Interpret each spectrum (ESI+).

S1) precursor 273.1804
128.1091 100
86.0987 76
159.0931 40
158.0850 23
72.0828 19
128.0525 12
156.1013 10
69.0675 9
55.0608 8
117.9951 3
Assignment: Likely formula C13H24N2O4 ([M+H]+, ion C13H25N2O4+). Retention 11.2 min.

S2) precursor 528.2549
444.2191 100
251.1398 82 C13H19N2O3+
281.1525 51
474.2085 45 C20H32N3O10+ (C4H6 lost)
299.1683 38
204.0860 34 C8H14NO5+
426.2128 32 C21H32NO8+ (C3H6N2O2 lost)
317.1660 31 C21H21N2O+
309.1448 27 C15H21N2O5+
279.1388 26 C19H19O2+
474.2333 21 C22H36NO10+ (C2H2N2 lost)
291.1383 20
474.2478 20 C21H36N3O9+ (C3H2O lost)
510.2523 18
186.0743 17
138.0542 16 C7H8NO2+
299.1609 16 C14H23N2O5+
173.1296 15 C8H17N2O2+
444.1807 15 C22H26N3O7+ (C2H12O3 lost)
138.0936 14
345.1523 13 C11H25N2O10+ (C13H13N lost)
510.2249 13 C24H34N2O10+•
263.1377 11
408.2640 11 C22H36N2O5+•
253.1601 10 C18H21O+
230.1335 9
166.0742 8
213.0775 8 C10H13O5+
212.1221 8
195.0757 7 C9H11N2O3+
279.1225 7 C15H19O5+
261.1236 6 C14H17N2O3+
81.0373 5
98.0987 5
345.1755 5 C13H29O10+ (C11H9N3 lost)
86.0947 5
Assignment: Likely formula C24H37N3O10 ([M+H]+, ion C24H38N3O10+). A better scan would help confirm this. Retention 11.2 min.

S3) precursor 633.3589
355.2271 100
279.1308 91 C9H19N4O6+
389.1761 40 C14H25N6O7+
227.1707 29
407.1821 25 C20H27N2O7+
350.1266 23 C17H20NO7+
396.1324 23
101.0734 22
181.0927 19 C4H13N4O4+
396.0952 18
199.1786 16
283.0303 16 C9H7N4O7+
502.1196 14
396.1165 12 C15H18N5O8+
242.1531 12
368.1175 12
350.1032 12
616.3364 11 C31H46N5O8+ (NH3 lost)
497.1180 10
279.1512 10 C18H19N2O+
458.1379 10
414.1086 9
173.0296 8
136.0683 7
86.0983 6
269.0451 5
267.0649 5
70.0696 4
269.0597 4
142.0290 4
251.0541 2
Assignment: Likely formula C31H48N6O8 ([M+H]+, ion C31H49N6O8+). A better scan would help confirm this. Retention 11.1 min.

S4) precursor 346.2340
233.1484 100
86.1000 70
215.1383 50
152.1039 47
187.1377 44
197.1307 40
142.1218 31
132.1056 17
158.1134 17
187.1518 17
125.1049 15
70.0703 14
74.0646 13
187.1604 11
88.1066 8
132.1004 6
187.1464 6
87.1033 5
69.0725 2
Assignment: Ion formula C16H32N3O5+; adduct and structure open. A better scan would help confirm this. Retention 11.2 min.

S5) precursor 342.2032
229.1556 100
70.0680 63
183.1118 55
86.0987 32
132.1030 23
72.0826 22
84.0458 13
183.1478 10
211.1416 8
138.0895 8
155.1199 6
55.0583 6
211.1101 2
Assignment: Ion formula C16H28N3O5+; adduct and structure open. A better scan would help confirm this. Retention 11.2 min.

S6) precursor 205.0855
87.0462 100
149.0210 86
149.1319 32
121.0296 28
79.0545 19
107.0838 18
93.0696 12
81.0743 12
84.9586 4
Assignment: Ion formula C12H13O3+; adduct and structure open. A better scan would help confirm this. Much of the strong signal is not assigned to this ion. Retention 11.2 min.

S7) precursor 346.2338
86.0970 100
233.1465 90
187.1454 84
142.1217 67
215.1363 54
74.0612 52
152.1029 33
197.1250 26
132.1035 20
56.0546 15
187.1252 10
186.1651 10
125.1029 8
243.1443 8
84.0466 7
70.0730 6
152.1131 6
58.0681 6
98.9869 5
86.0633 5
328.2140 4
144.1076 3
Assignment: Ion formula C16H32N3O5+; adduct and structure open. A better scan would help confirm this. Retention 11.2 min.

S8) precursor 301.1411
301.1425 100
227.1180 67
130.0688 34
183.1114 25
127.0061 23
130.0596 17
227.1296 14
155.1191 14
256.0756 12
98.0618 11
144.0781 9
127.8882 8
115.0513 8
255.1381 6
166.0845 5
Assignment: Ion formula C16H22NaO4+; adduct and structure open. Another ion of the same compound would help confirm this. Retention 11.2 min.

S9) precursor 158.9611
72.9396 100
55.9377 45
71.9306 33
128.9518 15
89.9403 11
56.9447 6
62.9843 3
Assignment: Reads as inorganic or metal-containing ion. Retention 11.2 min.

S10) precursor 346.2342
86.0970 100 C5H12N+
233.1480 79
187.1450 64 C9H19N2O2+ (C7H13NO3 lost)
152.1082 47 C9H14NO+ (C7H18N2O4 lost)
215.1426 42 C15H19O+ (CH13N3O4 lost)
142.1235 39 C8H16NO+
74.0617 35
132.1057 29
328.2199 26
197.1311 25
125.1059 10
72.0844 9
70.0682 7
243.1271 6
56.0549 6
169.1409 5
Assignment: Tentatively Thr-Leu-Ile, CCC(C)C(NC(=O)C(CC(C)C)NC(=O)C(N)C(C)O)C(=O)O or a related isomer (C16H31N3O5, [M+H]+). A better scan would help confirm this. Retention 11.2 min.

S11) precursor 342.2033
183.1133 100 C9H15N2O2+ (C7H13NO3 lost)
229.1561 79 C11H21N2O3+ (C5H7NO2 lost)
86.0979 56
132.1026 42 C6H14NO2+
70.0679 40
72.0831 40
84.0461 32
138.0923 16 C8H12NO+
155.1185 9 C8H15N2O+ (C8H13NO4 lost)
211.1434 7 C11H19N2O2+ (C5H9NO3 lost)
183.1516 6
55.0574 6
211.1082 4 C10H15N2O3+ (C6H13NO2 lost)
197.1290 2
126.0563 2
231.1721 2
Assignment: Likely formula C16H27N3O5 ([M+H]+, ion C16H28N3O5+). Retention 11.1 min.

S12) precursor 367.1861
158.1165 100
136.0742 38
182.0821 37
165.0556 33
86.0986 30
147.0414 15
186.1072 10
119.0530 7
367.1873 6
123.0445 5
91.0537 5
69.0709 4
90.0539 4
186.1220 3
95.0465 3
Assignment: Likely formula C18H26N2O6 ([M+H]+, ion C18H27N2O6+). Retention 11.3 min.

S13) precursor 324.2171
149.0245 100 C8H5O3+ (C10H25NO lost)
279.0986 59
201.0413 16
86.0943 8
183.1248 8
72.0803 7 C4H10N+
183.1108 6
84.0461 5
Assignment: Best ion formula, uncertain: C18H30NO4+. Retention 11.1 min.

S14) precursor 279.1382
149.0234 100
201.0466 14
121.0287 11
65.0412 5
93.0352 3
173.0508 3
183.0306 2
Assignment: Best ion formula, uncertain: C19H19O2+. This spectrum alone may not be enough to confirm it. Much of the strong signal is not assigned to this ion. Retention 11.3 min.

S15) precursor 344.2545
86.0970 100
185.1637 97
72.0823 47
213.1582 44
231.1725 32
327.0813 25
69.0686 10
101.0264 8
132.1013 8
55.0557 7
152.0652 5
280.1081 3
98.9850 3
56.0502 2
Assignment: Best ion formula, uncertain: C17H34N3O4+. This spectrum alone may not be enough to confirm it. Retention 11.2 min.

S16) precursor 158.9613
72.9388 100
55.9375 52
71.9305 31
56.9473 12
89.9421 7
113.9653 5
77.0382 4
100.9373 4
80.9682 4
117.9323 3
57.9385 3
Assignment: Reads as inorganic or metal-containing ion. Retention 11.2 min.

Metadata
Source given for the study: vinegar
Mass spectrometer: Agilent 5977B,  TripleTOF5600
Sample metadata: material: commercial vinegar
Project: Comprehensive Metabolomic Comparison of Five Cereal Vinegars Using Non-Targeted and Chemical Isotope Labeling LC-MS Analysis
Tags: GC-MS, LC-MS
Repository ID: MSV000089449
